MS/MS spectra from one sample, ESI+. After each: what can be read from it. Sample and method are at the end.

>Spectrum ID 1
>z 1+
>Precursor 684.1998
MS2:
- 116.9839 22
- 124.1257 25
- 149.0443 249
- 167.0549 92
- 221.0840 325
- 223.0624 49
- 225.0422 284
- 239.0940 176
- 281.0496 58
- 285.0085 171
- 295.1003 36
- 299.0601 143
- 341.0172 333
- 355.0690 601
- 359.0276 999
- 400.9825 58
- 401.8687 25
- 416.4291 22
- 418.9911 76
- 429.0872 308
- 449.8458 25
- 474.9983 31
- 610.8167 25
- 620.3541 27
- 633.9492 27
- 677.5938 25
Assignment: Reads as siloxane background ion. Estimated probability 0.95. Eluted at 0.1 min.

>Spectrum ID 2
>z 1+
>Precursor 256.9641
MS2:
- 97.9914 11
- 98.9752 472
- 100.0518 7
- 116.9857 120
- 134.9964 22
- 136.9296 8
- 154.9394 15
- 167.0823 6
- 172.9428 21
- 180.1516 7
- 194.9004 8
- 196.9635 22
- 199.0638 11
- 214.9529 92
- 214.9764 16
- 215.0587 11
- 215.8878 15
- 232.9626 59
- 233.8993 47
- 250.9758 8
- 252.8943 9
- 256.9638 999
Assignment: Reads as inorganic or metal-containing ion. Estimated probability 0.80. Eluted at 0.2 min.

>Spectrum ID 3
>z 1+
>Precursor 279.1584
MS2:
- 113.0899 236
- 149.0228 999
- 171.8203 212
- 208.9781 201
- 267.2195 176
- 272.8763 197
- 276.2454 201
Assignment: Likely formula C16H22O4 ([M+H]+, ion C16H23O4+). Eluted at 0.4 min.

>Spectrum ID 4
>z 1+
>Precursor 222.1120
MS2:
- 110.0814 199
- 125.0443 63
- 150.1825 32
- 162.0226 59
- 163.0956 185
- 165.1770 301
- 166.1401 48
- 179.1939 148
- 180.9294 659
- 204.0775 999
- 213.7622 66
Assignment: Tentative composition C12H16NO3+. Eluted at 0.4 min.

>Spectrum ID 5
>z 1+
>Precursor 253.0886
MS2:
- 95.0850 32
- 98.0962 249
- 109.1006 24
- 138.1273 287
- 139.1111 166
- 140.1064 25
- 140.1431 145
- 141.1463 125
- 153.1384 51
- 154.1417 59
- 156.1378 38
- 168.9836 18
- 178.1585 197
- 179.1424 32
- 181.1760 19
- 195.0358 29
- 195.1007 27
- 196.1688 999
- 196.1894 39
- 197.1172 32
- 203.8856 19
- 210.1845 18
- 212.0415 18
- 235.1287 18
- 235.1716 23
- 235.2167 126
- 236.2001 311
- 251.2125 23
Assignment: Not annotated. Eluted at 0.4 min.

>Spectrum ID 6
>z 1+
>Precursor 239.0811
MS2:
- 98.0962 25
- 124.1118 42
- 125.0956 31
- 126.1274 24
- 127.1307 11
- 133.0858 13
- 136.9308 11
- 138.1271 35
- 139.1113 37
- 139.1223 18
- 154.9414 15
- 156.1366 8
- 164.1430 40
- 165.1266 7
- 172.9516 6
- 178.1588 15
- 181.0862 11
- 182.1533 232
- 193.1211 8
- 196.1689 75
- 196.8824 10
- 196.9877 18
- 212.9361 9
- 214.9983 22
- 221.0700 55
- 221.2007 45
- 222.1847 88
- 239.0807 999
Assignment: Neutral losses: H2O to 221.0700. Small ions: 98.0962 C6H12N+. Eluted at 0.5 min.

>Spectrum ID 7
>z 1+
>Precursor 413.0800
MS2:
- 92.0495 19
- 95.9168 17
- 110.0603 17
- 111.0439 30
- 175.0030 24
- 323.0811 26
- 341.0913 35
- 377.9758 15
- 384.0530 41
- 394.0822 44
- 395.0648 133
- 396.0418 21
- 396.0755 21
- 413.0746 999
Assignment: Small ions: 110.0603 C6H8NO+, 92.0495 C6H6N+. Eluted at 0.6 min.

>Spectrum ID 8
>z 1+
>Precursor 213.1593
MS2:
- 91.9861 16
- 94.0841 12
- 95.0852 26
- 96.0806 60 "C6H10N+"
- 97.0888 23
- 97.1007 15
- 98.0962 537 "C6H12N+"
- 112.1118 414 "C7H14N+"
- 113.1068 20
- 114.0910 27
- 117.9176 16
- 121.1015 17
- 138.1273 249 "C9H16N+ loss of C2H5NO2"
- 149.1328 17
- 153.0927 17
- 153.1382 999 "C9H17N2+ loss of C2H4O2"
- 154.1223 32
- 171.1477 20
- 195.1370 33
- 196.1687 27
- 213.1589 903 "C11H21N2O2+ precursor"
Assignment: Likely formula C11H20N2O2 ([M+H]+, ion C11H21N2O2+). Estimated probability 0.90. Eluted at 0.6 min.

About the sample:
Organism or sample type: Homo sapiens
Instrument: LTQ Orbitrap Velos
Time: 48 h
Material: primary human airway epithelial cells
Treatment: mock infection
Method: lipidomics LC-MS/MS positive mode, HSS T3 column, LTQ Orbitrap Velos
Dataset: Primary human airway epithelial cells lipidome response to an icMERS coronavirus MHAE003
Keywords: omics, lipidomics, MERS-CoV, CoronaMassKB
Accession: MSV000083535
